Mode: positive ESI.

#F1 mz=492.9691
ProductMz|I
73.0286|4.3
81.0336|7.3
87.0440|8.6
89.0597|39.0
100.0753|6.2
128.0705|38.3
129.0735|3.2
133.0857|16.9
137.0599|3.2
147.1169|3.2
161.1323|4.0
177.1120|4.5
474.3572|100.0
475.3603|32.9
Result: Small ions: 133.0857 C6H13O3+, 128.0705 C6H10NO2+, 100.0753 C5H10NO+, 89.0597 C4H9O2+, 87.0440 C4H7O2+, 81.0336 C5H5O+. Commonly read as 133.0857 (polyethylene glycol unit), 89.0597 (polyethylene glycol unit), though other structures fit. Retention 2.7 min.

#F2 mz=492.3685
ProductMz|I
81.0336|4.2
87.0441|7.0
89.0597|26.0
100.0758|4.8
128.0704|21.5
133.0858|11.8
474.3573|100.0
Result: Best ion formula, uncertain: C29H50NO5+. Another ion of the same compound would help confirm this. Retention 2.7 min.
Annotated peaks: 81.0336: C5H5O+; 87.0441: C4H7O2+; 100.0758: C5H10NO+; 128.0704: C6H10NO2+; 474.3573: C29H48NO4+ (H2O lost)

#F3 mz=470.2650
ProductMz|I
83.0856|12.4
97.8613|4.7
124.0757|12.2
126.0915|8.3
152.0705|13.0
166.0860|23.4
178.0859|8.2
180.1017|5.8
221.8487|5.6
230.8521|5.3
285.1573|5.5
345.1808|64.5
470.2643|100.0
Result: Best ion formula, uncertain: C26H36N3O5+. May be an in-source fragment. Retention 2.7 min.
Annotated peaks: 83.0856: C6H11+; 124.0757: C7H10NO+; 126.0915: C7H12NO+; 152.0705: C8H10NO2+; 166.0860: C9H12NO2+; 178.0859: C10H12NO2+; 180.1017: C10H14NO2+; 345.1808: C19H25N2O4+ (C7H11NO lost); 470.2643: C26H36N3O5+ precursor

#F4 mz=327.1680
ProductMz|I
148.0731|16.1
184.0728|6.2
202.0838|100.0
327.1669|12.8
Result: Best ion formula, uncertain: C17H24N2NaO3+. Retention 2.8 min.
Annotated peaks: 148.0731: C7H11NNaO+ (C10H13NO2 lost); 184.0728: C10H11NNaO+ (C7H13NO2 lost); 202.0838: C10H13NNaO2+ (C7H11NO lost); 327.1669: C17H24N2NaO3+ precursor

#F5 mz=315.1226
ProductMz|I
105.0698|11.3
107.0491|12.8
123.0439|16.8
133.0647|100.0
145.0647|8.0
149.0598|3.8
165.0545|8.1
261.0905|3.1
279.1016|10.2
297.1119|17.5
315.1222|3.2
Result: [M+H]+ of C18H18O5; a weak lead is 6-Hydroxyenterolactone, O=C1OCC(Cc2cccc(O)c2)C1Cc1cc(O)ccc1O or something close to it. Retention 2.9 min.
Possible structures for C18H18O5 [M+H]+ (probability): 5-Hydroxyenterolactone, O=C1OCC(Cc2cccc(O)c2)C1Cc1cc(O)cc(O)c1 (0.26); 4'-Hydroxyenterolactone, O=C1OCC(Cc2ccc(O)c(O)c2)C1Cc1cccc(O)c1 (0.10); 4-Hydroxyenterolactone, O=C1OCC(Cc2cccc(O)c2)C1Cc1ccc(O)c(O)c1 (0.08); 6'-Hydroxyenterolactone, O=C1OCC(Cc2cc(O)ccc2O)C1Cc1cccc(O)c1 (0.04); 6-Hydroxyenterolactone, O=C1OCC(Cc2cccc(O)c2)C1Cc1cc(O)ccc1O (0.04); not listed (0.48)
Annotated peaks: 105.0698: C8H9+; 107.0491: C7H7O+; 123.0439: C7H7O2+ (C11H12O3 lost); 133.0647: C9H9O+ (C9H10O4 lost); 145.0647: C10H9O+ (C8H10O4 lost); 165.0545: C9H9O3+ (C9H10O2 lost); 279.1016: C18H15O3+ (2 H2O lost); 297.1119: C18H17O4+ (H2O lost); 315.1222: C18H19O5+ precursor

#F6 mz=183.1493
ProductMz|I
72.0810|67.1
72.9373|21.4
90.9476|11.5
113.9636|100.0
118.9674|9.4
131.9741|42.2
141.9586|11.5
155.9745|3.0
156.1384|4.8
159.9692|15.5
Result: Reads as inorganic or metal-containing ion. Retention 3.0 min.

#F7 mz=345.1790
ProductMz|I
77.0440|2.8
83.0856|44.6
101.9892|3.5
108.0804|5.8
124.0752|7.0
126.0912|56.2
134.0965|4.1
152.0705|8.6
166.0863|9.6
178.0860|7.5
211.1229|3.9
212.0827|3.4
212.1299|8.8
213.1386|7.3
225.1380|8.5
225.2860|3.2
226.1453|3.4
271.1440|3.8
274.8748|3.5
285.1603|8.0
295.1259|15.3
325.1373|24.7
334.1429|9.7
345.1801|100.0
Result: Small ions: 166.0863 C9H12NO2+, 152.0705 C8H10NO2+, 134.0965 C9H12N+, 126.0912 C7H12NO+, 124.0752 C7H10NO+, 108.0804 C7H10N+, 83.0856 C6H11+. Retention 3.1 min.

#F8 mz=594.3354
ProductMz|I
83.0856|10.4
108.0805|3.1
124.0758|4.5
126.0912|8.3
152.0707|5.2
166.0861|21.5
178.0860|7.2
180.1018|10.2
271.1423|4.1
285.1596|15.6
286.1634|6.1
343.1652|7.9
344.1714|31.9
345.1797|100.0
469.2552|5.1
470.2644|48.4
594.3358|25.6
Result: Best ion formula, uncertain: C33H45N4O6+. What was isolated is the M+1 isotope of that ion. Retention 3.1 min.

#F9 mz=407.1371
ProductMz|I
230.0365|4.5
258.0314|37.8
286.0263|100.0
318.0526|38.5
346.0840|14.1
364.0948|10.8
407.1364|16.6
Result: Ion formula C20H24ClN2O5+; adduct and structure open. Class: Pyridines and derivatives. Retention 3.2 min.
Annotated peaks: 230.0365: C13H9ClNO+ (C7H15NO4 lost); 258.0314: C14H9ClNO2+ (C6H15NO3 lost); 318.0526: C16H13ClNO4+ (C4H11NO lost); 346.0840: C18H17ClNO4+ (C2H7NO lost); 364.0948: C18H19ClNO5+ (C2H5N lost); 407.1364: C20H24ClN2O5+ precursor

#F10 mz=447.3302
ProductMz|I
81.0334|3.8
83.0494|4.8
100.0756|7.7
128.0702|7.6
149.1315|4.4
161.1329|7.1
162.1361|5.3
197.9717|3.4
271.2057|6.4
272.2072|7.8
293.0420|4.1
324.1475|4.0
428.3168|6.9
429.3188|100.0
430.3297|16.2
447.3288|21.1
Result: Neutral losses: H2O to 429.3188. Small ions: 128.0702 C6H10NO2+, 100.0756 C5H10NO+. Retention 3.3 min.

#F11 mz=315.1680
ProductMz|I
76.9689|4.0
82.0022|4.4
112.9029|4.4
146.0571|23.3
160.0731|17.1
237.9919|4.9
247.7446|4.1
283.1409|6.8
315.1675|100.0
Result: Best ion formula, uncertain: C16H24N2NaO3+. Retention 3.3 min.
Annotated peaks: 146.0571: C7H9NNaO+ (C9H15NO2 lost); 160.0731: C8H11NNaO+ (C8H13NO2 lost); 283.1409: C15H20N2NaO2+ (CH4O lost); 315.1675: C16H24N2NaO3+ precursor

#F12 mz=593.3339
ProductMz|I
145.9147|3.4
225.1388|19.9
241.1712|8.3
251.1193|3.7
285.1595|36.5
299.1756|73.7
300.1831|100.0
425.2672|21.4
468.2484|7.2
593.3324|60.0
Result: Best ion formula, uncertain: C33H45N4O6+. Retention 3.4 min.
Possible structures for C33H44N4O6 [M+H]+ (probability): CCC1=C(C)C(Cc2[nH]c(C=C3N=C(CC4NC(=O)C(C)C4CC)C(C)=C3CCC(=O)O)c(CCC(=O)O)c2C)NC1=O (in silico) (0.17); not listed (0.83)
Annotated peaks: 225.1388: C15H17N2+; 285.1595: C17H21N2O2+; 299.1756: C18H23N2O2+; 300.1831: C18H24N2O2+•; 468.2484: C26H34N3O5+ (C7H11NO lost); 593.3324: C33H45N4O6+ precursor

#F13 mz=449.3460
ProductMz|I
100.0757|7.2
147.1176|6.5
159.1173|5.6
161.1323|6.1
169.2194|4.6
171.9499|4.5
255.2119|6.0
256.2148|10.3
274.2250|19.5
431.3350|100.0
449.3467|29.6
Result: Neutral losses: H2O to 431.3350. Small ions: 161.1323 C12H17+, 100.0757 C5H10NO+. Retention 3.4 min.

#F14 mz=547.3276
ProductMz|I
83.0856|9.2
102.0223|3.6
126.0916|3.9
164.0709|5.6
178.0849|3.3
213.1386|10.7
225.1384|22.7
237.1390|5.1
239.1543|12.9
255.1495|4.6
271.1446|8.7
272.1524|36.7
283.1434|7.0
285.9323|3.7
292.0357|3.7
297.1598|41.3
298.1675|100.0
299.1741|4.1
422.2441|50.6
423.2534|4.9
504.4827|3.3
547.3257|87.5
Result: Best ion formula, uncertain: C32H43N4O4+. A better scan would help confirm this. Retention 3.5 min.
Annotated peaks: 83.0856: C6H11+; 164.0709: C9H10NO2+; 213.1386: C14H17N2+; 225.1384: C15H17N2+; 237.1390: C16H17N2+; 239.1543: C16H19N2+; 255.1495: C16H19N2O+; 271.1446: C16H19N2O2+; 272.1524: C16H20N2O2+•; 283.1434: C17H19N2O2+; 297.1598: C18H21N2O2+; 298.1675: C18H22N2O2+•; 422.2441: C25H32N3O3+ (C7H11NO lost); 423.2534: C27H35O4+ (C5H8N4 lost); 547.3257: C32H43N4O4+ precursor

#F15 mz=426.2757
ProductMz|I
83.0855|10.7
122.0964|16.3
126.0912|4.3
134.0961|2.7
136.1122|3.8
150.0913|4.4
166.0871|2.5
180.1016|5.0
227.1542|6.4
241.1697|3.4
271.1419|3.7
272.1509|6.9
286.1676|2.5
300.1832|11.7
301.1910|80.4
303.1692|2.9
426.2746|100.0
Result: Best ion formula, uncertain: C25H36N3O3+. Retention 3.5 min.
Annotated peaks: 83.0855: C6H11+; 122.0964: C8H12N+; 126.0912: C7H12NO+; 136.1122: C9H14N+; 150.0913: C9H12NO+; 180.1016: C10H14NO2+; 227.1542: C15H19N2+ (C10H17NO3 lost); 241.1697: C16H21N2+ (C9H15NO3 lost); 300.1832: C18H24N2O2+•; 301.1910: C18H25N2O2+ (C7H11NO lost); 426.2746: C25H36N3O3+ precursor

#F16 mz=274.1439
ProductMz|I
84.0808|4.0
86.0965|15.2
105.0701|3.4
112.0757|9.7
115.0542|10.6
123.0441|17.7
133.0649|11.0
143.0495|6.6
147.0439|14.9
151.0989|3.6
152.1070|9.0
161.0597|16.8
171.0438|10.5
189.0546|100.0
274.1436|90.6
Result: [M+H]+ of C16H19NO3; a weak lead is O=C(C=CC=Cc1ccc(O)c(O)c1)N1CCCCC1 or something close to it. Retention 3.6 min.
Possible structures for C16H19NO3 [M+H]+ (probability): O=C(C=CC=Cc1ccc(O)c(O)c1)N1CCCCC1 (0.38); O=C(C=CC=Cc1cccc(O)c1O)N1CCCCC1 (in silico) (0.03); not listed (0.59)
Annotated peaks: 84.0808: C5H10N+ (C11H10O3 lost); 86.0965: C5H12N+ (C11H8O3 lost); 112.0757: C6H10NO+ (C10H10O2 lost); 115.0542: C9H7+ (C7H13NO3 lost); 123.0441: C7H7O2+ (C9H13NO lost); 133.0649: C9H9O+ (C7H11NO2 lost); 143.0495: C10H7O+ (C6H13NO2 lost); 147.0439: C9H7O2+ (C7H13NO lost); 152.1070: C9H14NO+ (C7H6O2 lost); 161.0597: C10H9O2+ (C6H11NO lost); 171.0438: C11H7O2+ (C5H13NO lost); 189.0546: C11H9O3+ (C5H11N lost); 274.1436: C16H20NO3+ precursor

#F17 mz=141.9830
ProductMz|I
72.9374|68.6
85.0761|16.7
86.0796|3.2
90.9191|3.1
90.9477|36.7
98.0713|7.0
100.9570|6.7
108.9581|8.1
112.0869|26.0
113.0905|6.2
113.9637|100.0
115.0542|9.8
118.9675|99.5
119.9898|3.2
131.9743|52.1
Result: Reads as inorganic or metal-containing ion. Retention 3.6 min.

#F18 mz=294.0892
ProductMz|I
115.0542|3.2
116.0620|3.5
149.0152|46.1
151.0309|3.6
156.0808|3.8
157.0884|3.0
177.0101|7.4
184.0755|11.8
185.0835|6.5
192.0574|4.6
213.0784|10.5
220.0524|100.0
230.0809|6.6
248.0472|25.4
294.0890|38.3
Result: C15H17ClNO3+; most likely C15H16ClNO3 as [M+H]+. No structure assigned. Retention 3.6 min.
Annotated peaks: 149.0152: C9H6Cl+ (C6H11NO3 lost); 177.0101: C10H6ClO+ (C5H11NO2 lost); 184.0755: C12H10NO+ (C3H7ClO2 lost); 192.0574: C11H11ClN+ (C4H6O3 lost); 213.0784: C13H11NO2+•; 220.0524: C12H11ClNO+ (C3H6O2 lost); 230.0809: C13H12NO3+ (C2H5Cl lost); 248.0472: C13H11ClNO2+ (C2H6O lost); 294.0890: C15H17ClNO3+ precursor

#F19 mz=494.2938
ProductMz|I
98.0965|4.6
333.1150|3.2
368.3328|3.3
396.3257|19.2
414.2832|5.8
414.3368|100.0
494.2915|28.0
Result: C27H44NO5S+; most likely C27H43NO5S as [M+H]+. No structure assigned. Retention 3.6 min.
Possible structures for C27H43NO5S [M+H]+ (probability): CC1CCC2C(C)C3CCC4C(CC5C4CC(=O)C4CC(OS(=O)(=O)O)CCC45C)C3CN2C1 (in silico) (0.10); CC1CCC2C(C)C3CCC4C(CC5C4CC(OS(=O)(=O)O)C4CC(=O)CCC45C)C3CN2C1 (in silico) (0.03); not listed (0.87)
Annotated peaks: 98.0965: C6H12N+; 396.3257: C27H42NO+ (H2O4S lost); 414.2832: C26H40NOS+ (CH4O4 lost); 414.3368: C27H44NO2+ (SO3 lost); 494.2915: C27H44NO5S+ precursor

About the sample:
The study covers: Homo sapiens, Solanum lycopersicum
MS platform: Q Exactive
Extract: 70/30 methanol/water, SPE
Method: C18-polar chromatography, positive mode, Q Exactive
Group: mixture percent fecal 1_fecal 2_tomato_serum: 0_50_0_50
Material: mixture of extracts
Title: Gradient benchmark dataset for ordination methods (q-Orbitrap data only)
